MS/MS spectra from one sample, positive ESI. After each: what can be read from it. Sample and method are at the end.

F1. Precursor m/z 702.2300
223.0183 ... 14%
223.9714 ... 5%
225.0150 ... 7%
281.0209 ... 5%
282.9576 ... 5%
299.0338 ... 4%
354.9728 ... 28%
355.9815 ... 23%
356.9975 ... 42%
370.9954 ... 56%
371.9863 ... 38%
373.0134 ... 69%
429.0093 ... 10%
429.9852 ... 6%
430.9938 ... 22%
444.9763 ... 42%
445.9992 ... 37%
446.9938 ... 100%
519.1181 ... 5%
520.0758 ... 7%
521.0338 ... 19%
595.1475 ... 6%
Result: Likely siloxane background ion. This scan alone may not settle the call. Retention time: 1084 s.

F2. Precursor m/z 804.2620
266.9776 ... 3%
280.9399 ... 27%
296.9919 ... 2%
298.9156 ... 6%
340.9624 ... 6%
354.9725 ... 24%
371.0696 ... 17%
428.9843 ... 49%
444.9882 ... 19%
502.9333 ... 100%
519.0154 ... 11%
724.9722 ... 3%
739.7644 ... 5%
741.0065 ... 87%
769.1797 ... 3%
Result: Likely siloxane background ion. This scan alone may not settle the call. Retention time: 1086 s.

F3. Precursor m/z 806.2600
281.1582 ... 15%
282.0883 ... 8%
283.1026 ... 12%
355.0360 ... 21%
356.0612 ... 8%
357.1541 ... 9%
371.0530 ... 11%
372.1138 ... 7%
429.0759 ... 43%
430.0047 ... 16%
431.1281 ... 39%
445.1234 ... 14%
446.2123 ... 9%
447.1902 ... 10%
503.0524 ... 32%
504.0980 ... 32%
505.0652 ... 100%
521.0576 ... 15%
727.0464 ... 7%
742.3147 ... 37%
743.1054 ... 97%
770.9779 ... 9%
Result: Likely siloxane background ion. This scan alone may not settle the call. Retention time: 1089 s.

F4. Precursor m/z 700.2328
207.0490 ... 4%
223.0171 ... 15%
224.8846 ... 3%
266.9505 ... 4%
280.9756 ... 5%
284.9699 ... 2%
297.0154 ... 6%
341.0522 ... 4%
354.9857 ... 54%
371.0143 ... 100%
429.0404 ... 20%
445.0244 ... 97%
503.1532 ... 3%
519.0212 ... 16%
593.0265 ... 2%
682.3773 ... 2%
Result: Likely siloxane background ion. This scan alone may not settle the call. Retention time: 1092 s.

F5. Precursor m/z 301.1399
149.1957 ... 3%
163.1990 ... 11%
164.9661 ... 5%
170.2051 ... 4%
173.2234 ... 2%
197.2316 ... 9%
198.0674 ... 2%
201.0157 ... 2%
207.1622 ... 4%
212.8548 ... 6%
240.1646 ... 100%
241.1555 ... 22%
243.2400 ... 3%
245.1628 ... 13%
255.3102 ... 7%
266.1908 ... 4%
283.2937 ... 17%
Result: Composition C16H22NaO4+; not identified further. This ion alone may not settle the call. Retention time: 1096 s.

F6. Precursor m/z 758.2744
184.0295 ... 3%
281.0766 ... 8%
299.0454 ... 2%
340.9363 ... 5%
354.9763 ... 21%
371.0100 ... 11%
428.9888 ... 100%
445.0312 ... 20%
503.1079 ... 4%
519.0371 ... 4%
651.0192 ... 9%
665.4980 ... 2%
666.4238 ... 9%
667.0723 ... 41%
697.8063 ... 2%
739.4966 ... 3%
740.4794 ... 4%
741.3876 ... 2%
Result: Likely siloxane background ion. This scan alone may not settle the call. Retention time: 1102 s.

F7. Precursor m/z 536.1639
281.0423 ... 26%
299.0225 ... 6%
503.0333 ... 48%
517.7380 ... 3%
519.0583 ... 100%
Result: Likely siloxane background ion. This scan alone may not settle the call. Retention time: 1105 s.

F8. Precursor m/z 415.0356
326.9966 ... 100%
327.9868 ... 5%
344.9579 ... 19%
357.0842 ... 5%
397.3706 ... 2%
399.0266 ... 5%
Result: Likely inorganic or metal-containing ion. This scan alone may not settle the call. Retention time: 1106 s.

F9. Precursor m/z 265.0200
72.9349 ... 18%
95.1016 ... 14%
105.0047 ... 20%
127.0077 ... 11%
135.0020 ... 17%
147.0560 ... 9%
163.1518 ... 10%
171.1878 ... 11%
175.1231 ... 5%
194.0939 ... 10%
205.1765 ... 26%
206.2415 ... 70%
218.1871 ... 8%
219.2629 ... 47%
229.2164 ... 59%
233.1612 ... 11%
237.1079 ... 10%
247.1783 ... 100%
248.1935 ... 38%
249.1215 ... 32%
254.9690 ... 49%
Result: Likely inorganic or metal-containing ion. This scan alone may not settle the call. Retention time: 1109 s.

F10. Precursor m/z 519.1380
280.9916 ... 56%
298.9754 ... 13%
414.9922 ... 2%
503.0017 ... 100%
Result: Likely siloxane background ion. This scan alone may not settle the call. Retention time: 1110 s.

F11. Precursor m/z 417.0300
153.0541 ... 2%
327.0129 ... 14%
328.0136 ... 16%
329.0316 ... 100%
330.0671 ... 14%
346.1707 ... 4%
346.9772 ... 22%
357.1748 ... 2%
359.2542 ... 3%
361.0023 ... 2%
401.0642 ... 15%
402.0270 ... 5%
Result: Likely inorganic or metal-containing ion. This scan alone may not settle the call. Retention time: 1111 s.

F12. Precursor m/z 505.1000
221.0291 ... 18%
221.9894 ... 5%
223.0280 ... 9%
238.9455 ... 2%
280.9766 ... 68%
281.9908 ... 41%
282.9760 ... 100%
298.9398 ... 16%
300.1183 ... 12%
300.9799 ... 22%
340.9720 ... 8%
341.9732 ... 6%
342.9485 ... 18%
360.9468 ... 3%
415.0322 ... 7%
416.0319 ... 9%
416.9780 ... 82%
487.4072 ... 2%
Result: Likely siloxane background ion. This scan alone may not settle the call. Retention time: 1114 s.

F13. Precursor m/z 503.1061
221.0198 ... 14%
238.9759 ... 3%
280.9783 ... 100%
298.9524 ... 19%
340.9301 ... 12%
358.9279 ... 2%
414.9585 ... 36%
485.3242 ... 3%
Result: Likely inorganic or metal-containing ion. Retention time: 1120 s.

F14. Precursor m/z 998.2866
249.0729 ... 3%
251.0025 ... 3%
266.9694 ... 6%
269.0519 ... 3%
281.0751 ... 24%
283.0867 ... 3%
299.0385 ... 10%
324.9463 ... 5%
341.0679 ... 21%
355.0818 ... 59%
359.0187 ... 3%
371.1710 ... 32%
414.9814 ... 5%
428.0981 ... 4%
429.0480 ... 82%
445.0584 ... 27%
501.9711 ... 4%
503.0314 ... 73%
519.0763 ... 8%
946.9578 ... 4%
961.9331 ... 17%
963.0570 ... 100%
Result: Likely siloxane background ion. This scan alone may not settle the call. Retention time: 1134 s.

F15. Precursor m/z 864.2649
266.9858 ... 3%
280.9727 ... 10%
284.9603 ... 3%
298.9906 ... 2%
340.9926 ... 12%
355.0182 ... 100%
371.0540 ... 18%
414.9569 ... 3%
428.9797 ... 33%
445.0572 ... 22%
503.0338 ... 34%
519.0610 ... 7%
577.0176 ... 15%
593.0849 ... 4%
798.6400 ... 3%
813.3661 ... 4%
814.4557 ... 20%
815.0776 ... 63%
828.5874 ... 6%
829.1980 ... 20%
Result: Likely siloxane background ion. This scan alone may not settle the call. Retention time: 1134 s.

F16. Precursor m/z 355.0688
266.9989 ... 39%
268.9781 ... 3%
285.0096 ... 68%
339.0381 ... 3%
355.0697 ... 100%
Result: Likely siloxane background ion. Retention time: 1139 s.

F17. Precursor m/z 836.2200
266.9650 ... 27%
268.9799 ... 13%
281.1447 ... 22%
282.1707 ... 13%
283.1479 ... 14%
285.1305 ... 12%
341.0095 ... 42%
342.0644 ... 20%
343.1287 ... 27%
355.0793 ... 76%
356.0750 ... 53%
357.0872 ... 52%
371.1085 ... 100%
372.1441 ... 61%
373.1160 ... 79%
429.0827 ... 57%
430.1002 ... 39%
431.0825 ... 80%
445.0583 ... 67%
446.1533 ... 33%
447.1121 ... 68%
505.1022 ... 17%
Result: Likely siloxane background ion. This scan alone may not settle the call. Retention time: 1147 s.

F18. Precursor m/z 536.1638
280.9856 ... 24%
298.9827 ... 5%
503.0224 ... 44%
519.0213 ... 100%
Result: Likely siloxane background ion. This scan alone may not settle the call. Retention time: 1150 s.

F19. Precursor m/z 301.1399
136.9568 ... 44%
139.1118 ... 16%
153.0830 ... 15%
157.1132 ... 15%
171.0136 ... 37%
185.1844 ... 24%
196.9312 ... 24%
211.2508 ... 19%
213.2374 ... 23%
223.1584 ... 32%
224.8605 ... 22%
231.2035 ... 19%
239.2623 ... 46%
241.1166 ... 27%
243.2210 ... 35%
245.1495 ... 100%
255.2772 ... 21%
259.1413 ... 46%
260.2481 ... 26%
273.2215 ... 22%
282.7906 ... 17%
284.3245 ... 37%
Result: Composition C16H22NaO4+; not identified further. This ion alone may not settle the call. Retention time: 1150 s.

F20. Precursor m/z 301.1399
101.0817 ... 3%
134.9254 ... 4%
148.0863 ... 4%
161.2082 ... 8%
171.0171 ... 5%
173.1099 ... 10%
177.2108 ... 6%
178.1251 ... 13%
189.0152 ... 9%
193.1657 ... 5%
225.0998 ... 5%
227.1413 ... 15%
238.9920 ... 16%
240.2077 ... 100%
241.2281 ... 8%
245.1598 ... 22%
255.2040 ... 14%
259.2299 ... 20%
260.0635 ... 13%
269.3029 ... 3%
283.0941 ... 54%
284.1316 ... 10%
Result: Neutral losses: C2H2O3 to 227.1413. Composition C16H22NaO4+; not identified further. This ion alone may not settle the call. Retention time: 1178 s.

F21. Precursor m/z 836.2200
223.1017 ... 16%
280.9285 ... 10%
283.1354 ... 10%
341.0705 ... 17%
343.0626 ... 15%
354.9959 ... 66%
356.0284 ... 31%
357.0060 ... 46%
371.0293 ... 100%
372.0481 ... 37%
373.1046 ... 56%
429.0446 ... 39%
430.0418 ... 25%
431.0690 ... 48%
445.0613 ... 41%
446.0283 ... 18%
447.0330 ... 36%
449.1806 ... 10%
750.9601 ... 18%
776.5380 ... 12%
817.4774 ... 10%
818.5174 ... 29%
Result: Likely siloxane background ion. This scan alone may not settle the call. Retention time: 1182 s.

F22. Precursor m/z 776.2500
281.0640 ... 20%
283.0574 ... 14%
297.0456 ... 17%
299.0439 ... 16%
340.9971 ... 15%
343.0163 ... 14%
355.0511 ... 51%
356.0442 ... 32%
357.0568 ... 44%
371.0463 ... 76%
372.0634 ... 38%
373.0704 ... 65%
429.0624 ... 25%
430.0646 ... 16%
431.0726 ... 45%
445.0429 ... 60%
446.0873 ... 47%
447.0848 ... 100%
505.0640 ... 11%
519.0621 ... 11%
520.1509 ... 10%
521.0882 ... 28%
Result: Likely siloxane background ion. This scan alone may not settle the call. Retention time: 1184 s.

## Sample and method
MS platform: LTQ Velos ETD
Sample metadata: run type: blank; method: LC-MS/MS lipidomics, positive mode
Dataset: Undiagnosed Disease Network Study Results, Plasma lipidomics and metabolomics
